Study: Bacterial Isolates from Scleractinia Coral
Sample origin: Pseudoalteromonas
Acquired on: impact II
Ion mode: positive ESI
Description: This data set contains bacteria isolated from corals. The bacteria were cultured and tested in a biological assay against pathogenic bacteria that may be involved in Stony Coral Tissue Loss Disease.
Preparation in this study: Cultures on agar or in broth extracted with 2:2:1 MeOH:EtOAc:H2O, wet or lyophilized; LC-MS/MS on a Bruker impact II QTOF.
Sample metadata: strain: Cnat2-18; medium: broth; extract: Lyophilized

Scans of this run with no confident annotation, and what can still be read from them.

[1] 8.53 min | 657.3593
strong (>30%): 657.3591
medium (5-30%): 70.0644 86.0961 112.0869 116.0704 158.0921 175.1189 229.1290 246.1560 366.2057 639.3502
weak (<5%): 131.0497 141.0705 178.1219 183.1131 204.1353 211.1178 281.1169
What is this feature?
Mass differences fit H2O to 639.3502. Fragments with one fitting formula: 158.0921 C6H12N3O2+, 116.0704 C5H10NO2+, 112.0869 C5H10N3+, 86.0961 C5H12N+. Tentative formulas, best first: C33H49N6O8+, score 0.19. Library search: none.

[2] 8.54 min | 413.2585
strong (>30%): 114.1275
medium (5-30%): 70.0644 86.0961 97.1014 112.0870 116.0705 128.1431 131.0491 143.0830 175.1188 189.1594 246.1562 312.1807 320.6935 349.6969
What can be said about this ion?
Fragments with one fitting formula: 128.1431 C8H18N+, 116.0705 C5H10NO2+, 114.1275 C7H16N+, 112.0870 C5H10N3+, 97.1014 C7H13+, 86.0961 C5H12N+. Formula: undetermined. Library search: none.

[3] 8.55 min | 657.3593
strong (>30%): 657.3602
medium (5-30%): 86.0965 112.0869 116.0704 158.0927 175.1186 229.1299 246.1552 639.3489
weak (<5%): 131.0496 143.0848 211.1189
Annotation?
Mass differences fit H2O to 639.3489. Fragments with one fitting formula: 158.0927 C6H12N3O2+, 116.0704 C5H10NO2+, 112.0869 C5H10N3+, 86.0965 C5H12N+. Formula: undetermined. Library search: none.

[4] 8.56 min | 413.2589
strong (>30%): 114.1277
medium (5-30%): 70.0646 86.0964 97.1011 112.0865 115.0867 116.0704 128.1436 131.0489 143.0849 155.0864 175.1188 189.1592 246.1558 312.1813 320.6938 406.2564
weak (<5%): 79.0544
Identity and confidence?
Fragments with one fitting formula: 128.1436 C8H18N+, 116.0704 C5H10NO2+, 115.0867 C5H11N2O+, 114.1277 C7H16N+, 112.0865 C5H10N3+, 97.1011 C7H13+, 86.0964 C5H12N+. Formula: undetermined. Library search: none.

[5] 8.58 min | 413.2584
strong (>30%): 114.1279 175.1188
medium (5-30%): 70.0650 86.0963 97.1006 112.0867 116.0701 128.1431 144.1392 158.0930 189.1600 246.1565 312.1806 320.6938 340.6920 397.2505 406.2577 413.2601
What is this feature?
Fragments with one fitting formula: 128.1431 C8H18N+, 116.0701 C5H10NO2+, 114.1279 C7H16N+, 112.0867 C5H10N3+, 86.0963 C5H12N+, 70.0650 C4H8N+. Formula: undetermined. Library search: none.

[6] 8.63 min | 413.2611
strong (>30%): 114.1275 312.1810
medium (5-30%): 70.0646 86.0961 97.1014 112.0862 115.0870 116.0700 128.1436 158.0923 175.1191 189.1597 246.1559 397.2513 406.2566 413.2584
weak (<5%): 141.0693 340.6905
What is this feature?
Fragments with one fitting formula: 158.0923 C6H12N3O2+, 128.1436 C8H18N+, 115.0870 C5H11N2O+, 114.1275 C7H16N+, 97.1014 C7H13+, 86.0961 C5H12N+. Formula: undetermined. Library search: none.

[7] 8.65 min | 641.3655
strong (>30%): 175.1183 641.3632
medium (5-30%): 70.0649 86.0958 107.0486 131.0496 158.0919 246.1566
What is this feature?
Fragments with one fitting formula: 158.0919 C6H12N3O2+, 70.0649 C4H8N+. Formula: undetermined. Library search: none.

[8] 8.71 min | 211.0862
strong (>30%): 169.0760 [C11H9N2+ (C2H2O lost)] 193.0760 [C13H9N2+ (H2O lost)] 211.0867 [C13H11N2O+ (precursor)]
medium (5-30%): 167.0607 [C11H7N2+ (C2H4O lost)]
weak (<5%): 115.0544 [C9H7+ (C4H4N2O lost)] 140.0493 [C10H6N+ (C3H5NO lost)]
Best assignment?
[M+H]+ of C13H10N2O, probably 1-acetyl beta carboline, CC(=O)c1nccc2c1[nH]c1ccccc12.
Chance of each structure for C13H10N2O [M+H]+: 1-acetyl beta carboline, CC(=O)c1nccc2c1[nH]c1ccccc12 0.74; 1-(3H-benzo[e]benzimidazol-2-yl)ethanone, CC(=O)c1nc2c(ccc3ccccc32)[nH]1 0.05; something else 0.21

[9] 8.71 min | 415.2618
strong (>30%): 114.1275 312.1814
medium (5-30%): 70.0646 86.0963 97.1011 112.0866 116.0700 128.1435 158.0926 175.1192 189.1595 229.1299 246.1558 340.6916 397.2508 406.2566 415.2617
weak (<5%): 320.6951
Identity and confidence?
Mass differences fit H2O to 397.2508. Fragments with one fitting formula: 158.0926 C6H12N3O2+, 128.1435 C8H18N+, 114.1275 C7H16N+, 112.0866 C5H10N3+, 97.1011 C7H13+, 86.0963 C5H12N+. Formula: undetermined. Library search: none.

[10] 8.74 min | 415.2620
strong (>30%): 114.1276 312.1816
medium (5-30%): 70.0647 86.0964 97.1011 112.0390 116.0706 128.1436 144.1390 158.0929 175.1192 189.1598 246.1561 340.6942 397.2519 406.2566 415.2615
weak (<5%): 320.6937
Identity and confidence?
Mass differences fit H2O to 397.2519. Fragments with one fitting formula: 128.1436 C8H18N+, 116.0706 C5H10NO2+, 114.1276 C7H16N+, 112.0390 C5H6NO2+, 97.1011 C7H13+, 86.0964 C5H12N+, 70.0647 C4H8N+. Formula: undetermined. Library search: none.

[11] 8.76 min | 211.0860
strong (>30%): 169.0759 [C11H9N2+ (C2H2O lost)] 193.0758 [C13H9N2+ (H2O lost)] 211.0865 [C13H11N2O+ (precursor)]
medium (5-30%): 167.0604 [C11H7N2+ (C2H4O lost)]
weak (<5%): 115.0547 [C9H7+ (C4H4N2O lost)]
Best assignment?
[M+H]+ of C13H10N2O, probably 1-acetyl beta carboline, CC(=O)c1nccc2c1[nH]c1ccccc12.
Chance of each structure for C13H10N2O [M+H]+: 1-acetyl beta carboline, CC(=O)c1nccc2c1[nH]c1ccccc12 0.74; 1-(3H-benzo[e]benzimidazol-2-yl)ethanone, CC(=O)c1nc2c(ccc3ccccc32)[nH]1 0.05; something else 0.21

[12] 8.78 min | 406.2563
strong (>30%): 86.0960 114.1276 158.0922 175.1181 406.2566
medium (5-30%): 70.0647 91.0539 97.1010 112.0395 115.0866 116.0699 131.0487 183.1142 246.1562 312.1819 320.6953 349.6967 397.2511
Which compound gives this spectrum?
Fragments with one fitting formula: 158.0922 C6H12N3O2+, 131.0487 C9H7O+, 115.0866 C5H11N2O+, 114.1276 C7H16N+, 112.0395 C5H6NO2+, 97.1010 C7H13+, 91.0539 C7H7+, 86.0960 C5H12N+, 70.0647 C4H8N+. Formula: undetermined. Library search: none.

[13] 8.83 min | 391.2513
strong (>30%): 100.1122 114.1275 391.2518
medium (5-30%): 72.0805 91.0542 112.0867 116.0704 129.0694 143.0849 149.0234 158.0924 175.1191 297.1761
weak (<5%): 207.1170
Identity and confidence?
Fragments with one fitting formula: 158.0924 C6H12N3O2+, 129.0694 C10H9+, 116.0704 C5H10NO2+, 114.1275 C7H16N+, 112.0867 C5H10N3+, 100.1122 C6H14N+, 91.0542 C7H7+, 72.0805 C4H10N+. Formula: undetermined. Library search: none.

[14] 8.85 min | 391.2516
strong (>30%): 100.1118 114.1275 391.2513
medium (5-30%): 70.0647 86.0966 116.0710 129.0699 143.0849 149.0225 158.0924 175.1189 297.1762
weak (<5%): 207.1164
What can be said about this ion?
Fragments with one fitting formula: 158.0924 C6H12N3O2+, 129.0699 C10H9+, 116.0710 C5H10NO2+, 114.1275 C7H16N+, 100.1118 C6H14N+, 86.0966 C5H12N+, 70.0647 C4H8N+. Formula: undetermined. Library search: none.

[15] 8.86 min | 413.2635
strong (>30%): 114.1275 [C7H16N+] 175.1188
medium (5-30%): 70.0647 [C4H8N+] 86.0963 [C5H12N+] 97.1012 [C7H13+] 105.0704 [C8H9+] 112.0396 [C5H6NO2+] 116.0695 128.1434 [C8H18N+] 158.0926 189.1596 [C9H21N2O2+] 246.1550 312.1814 [C16H26NO5+ (C5H11NO lost)] 320.6942 349.6986 397.2508 406.2565 413.2621 [C21H37N2O6+ (precursor)]
Annotation?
Ion formula probably C21H37N2O6+. Another ion of the same compound would help confirm this.
